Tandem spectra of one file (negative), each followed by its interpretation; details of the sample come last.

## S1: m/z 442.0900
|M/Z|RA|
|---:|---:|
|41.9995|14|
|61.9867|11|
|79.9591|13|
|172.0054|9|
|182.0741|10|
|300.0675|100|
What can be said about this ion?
No confident match or formula. Eluted at 2.0 min. CE 30.

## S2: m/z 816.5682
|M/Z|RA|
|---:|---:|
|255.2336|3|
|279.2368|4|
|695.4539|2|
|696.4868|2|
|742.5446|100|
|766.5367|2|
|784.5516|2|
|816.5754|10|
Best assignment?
Composition C44H83NO10P-; not identified further. Eluted at 2.0 min. CE 30.

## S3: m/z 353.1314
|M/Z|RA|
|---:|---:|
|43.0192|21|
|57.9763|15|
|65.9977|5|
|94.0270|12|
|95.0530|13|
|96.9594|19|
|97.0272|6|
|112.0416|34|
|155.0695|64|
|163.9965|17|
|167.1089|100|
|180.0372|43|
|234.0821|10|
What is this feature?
By mass alone: 112.0416 C5H6NO2-, 43.0192 C2H3O-. The spectrum may be mixed. Eluted at 2.1 min. CE 30.

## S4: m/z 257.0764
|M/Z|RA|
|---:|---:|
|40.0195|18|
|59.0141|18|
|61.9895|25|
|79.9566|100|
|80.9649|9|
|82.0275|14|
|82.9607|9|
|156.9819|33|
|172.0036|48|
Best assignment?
By mass alone: 59.0141 C2H3O2-, 40.0195 C2H2N-. The spectrum may be mixed. Eluted at 2.1 min. CE 30.

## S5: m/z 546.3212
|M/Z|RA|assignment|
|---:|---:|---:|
|59.0147|3||
|152.9935|5||
|166.0199|7||
|212.0500|8||
|212.0569|5|C9H10NO5-|
|218.1088|4||
|283.2372|6||
|283.2572|3||
|310.2057|3||
|327.2340|20||
|464.3126|100|C23H47NO6P- loss of C4H2O2|
|486.2382|16||
|546.3290|26||
Annotation?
Best ion formula, uncertain: C27H49NO8P-. This ion alone may not settle the call. Eluted at 2.1 min. CE 30.

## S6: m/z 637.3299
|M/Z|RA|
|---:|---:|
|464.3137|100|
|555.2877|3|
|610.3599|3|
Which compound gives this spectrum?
Candidate ion formulas, none certain: C29H54N2O9PS- (86% of fragment height). Eluted at 2.1 min. CE 30.

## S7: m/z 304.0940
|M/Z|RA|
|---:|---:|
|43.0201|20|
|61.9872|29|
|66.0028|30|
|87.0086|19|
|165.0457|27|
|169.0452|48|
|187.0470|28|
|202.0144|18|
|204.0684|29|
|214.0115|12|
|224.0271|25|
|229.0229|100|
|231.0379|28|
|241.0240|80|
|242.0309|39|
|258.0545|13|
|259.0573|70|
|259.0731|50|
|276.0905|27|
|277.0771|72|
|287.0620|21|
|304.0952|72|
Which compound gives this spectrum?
Precursor loses CH3NO to 259.0731. By mass alone: 87.0086 C3H3O3-, 43.0201 C2H3O-. Eluted at 2.2 min. CE 30.

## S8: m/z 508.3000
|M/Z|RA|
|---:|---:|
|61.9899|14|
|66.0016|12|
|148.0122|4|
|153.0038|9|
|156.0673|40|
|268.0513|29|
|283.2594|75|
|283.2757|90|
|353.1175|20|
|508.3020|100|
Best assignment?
Best ion formula, uncertain: C24H47NO8P-. This scan alone may not settle the call. Eluted at 2.2 min. CE 30.

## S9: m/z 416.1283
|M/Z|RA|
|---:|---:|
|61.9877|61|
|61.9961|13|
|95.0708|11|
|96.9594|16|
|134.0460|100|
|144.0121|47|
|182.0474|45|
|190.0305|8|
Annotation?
Candidate ion formulas, none certain: C20H22N3O5S- (85% of fragment height). Under C20H22N3O5S-: peaks explained: 182.0474 C5H12NO4S-, 144.0121 C5H6NO2S-, 134.0460 C4H8NO4-, 96.9594 HO4S-. Eluted at 2.2 min. CE 30.

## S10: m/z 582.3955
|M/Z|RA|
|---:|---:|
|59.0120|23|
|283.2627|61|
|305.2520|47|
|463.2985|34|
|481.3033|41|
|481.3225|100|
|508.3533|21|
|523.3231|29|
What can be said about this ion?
Precursor loses C3H9N to 523.3231. Candidate ion formulas, none certain: C31H56N3O5S- (100% of fragment height). Eluted at 2.2 min. CE 30.

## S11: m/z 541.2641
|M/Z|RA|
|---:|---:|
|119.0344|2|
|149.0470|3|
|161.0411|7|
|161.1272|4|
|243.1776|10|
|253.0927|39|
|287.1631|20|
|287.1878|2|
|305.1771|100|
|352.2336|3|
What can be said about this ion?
No confident match or formula. Eluted at 2.2 min. CE 30.

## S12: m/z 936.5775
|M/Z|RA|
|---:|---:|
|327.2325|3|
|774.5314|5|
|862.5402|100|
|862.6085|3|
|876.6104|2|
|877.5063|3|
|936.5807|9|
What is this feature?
Likely the lipid PC 44:12 (C52H80NO8P, [M+CH3COO]-). Eluted at 2.2 min. CE 30.

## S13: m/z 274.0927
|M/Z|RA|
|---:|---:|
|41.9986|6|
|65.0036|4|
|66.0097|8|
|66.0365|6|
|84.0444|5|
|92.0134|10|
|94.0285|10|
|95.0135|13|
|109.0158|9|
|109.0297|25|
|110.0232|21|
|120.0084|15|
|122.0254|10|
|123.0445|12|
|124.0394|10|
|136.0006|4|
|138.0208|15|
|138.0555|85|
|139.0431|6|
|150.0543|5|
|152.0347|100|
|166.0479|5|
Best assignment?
Candidate ion formulas, none certain: C11H16NO7- (97% of fragment height). If right, neutral C11H17NO7, [M-H]-. Under C11H16NO7-: main product ions: 152.0347 C7H6NO3-, 150.0543 C8H8NO2-, 138.0555 C7H8NO2-, 138.0208 C6H4NO3-, 124.0394 C6H6NO2-, 123.0445 C7H7O2-, 122.0254 C6H4NO2-, 110.0232 C5H4NO2-, 109.0297 C6H5O2-, 95.0135 C5H3O2-, 94.0285 C5H4NO-, 84.0444 C4H6NO-, 41.9986 CNO-. Eluted at 2.2 min. CE 30.

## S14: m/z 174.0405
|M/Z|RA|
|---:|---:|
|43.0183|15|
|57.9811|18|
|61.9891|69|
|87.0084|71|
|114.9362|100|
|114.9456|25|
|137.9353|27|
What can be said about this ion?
Best ion formula, uncertain: C6H8NO5-. Much of the strong signal is not assigned to this ion. Eluted at 2.2 min. CE 30.

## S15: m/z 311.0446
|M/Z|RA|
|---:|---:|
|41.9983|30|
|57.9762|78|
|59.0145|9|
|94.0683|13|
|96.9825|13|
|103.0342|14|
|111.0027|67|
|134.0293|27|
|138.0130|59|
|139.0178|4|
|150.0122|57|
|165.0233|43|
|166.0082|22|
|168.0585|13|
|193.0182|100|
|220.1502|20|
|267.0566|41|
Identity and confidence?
Candidate ion formulas, none certain: C11H11N4O5S- (91% of fragment height). If right, neutral C11H12N4O5S, [M-H]-. Under C11H11N4O5S-: assigned ions: 267.0566 C10H11N4O3S-, 166.0082 C6H4N3OS-, 150.0122 C6H4N3S-, 138.0130 C5H4N3S-, 111.0027 C4H3N2S-, 103.0342 C3H7N2S-, 59.0145 C2H3O2-, 57.9762 CNS-, 41.9983 CNO-. Eluted at 2.2 min. CE 30.

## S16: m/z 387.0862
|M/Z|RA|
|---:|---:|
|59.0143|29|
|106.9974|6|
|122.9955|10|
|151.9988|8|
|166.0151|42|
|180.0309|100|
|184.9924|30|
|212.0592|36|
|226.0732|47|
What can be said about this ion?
By mass alone: 59.0143 C2H3O2-. Candidate ion formulas, none certain: C15H19N2O8S- (100% of fragment height). Eluted at 2.2 min. CE 30.

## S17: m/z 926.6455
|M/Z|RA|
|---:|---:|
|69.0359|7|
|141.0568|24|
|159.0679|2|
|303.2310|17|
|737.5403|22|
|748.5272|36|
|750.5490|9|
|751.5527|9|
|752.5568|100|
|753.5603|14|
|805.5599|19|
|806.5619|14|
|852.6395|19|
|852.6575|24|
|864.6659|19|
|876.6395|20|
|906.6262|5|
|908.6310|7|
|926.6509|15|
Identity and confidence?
Precursor loses C2H2O3 to 852.6395. By mass alone: 69.0359 C4H5O-. Eluted at 2.2 min. CE 30.

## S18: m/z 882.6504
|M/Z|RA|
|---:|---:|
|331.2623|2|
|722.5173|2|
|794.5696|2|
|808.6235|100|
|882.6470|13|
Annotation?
Ion C50H93NO9P-, likely [M+CH3COO]- of C48H90NO7P; structure open. Likely class: Glycerophospholipids. Eluted at 2.3 min. CE 30.

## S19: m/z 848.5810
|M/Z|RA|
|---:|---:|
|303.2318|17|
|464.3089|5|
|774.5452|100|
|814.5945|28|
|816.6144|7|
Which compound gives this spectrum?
Best ion formula, uncertain: C46H84NNaO9P-. This ion alone may not settle the call. Eluted at 2.3 min. CE 30.

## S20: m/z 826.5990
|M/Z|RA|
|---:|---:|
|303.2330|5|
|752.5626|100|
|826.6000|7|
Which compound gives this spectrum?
Composition C46H85NO9P-; not identified further. Eluted at 2.3 min. CE 30.

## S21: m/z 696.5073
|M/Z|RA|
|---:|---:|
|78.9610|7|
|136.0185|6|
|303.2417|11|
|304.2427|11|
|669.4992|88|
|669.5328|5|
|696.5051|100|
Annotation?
Precursor loses HCN to 669.4992. Candidate ion formulas, none certain: C39H70NO9- (80% of fragment height). If right, neutral C39H71NO9, [M-H]-. Eluted at 2.3 min. CE 30.

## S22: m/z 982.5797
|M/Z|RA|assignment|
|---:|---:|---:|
|151.0719|4||
|188.0537|19||
|216.9990|100|C7H5O8-|
|720.4933|9||
|749.5566|19||
Identity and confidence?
Best ion formula, uncertain: C55H85NO12P-. This ion alone may not settle the call. Eluted at 2.3 min. CE 30.

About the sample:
MS platform: ABI Sciex 6600 TripleTOF
Sample: method: HILIC, negative mode; run type: pooled QC; material: Holobiont; chromatography: HILIC; ACQUITY UPLC BEH Amide (100 x 2.1mm,1.7um); sample source: holobiont
Study: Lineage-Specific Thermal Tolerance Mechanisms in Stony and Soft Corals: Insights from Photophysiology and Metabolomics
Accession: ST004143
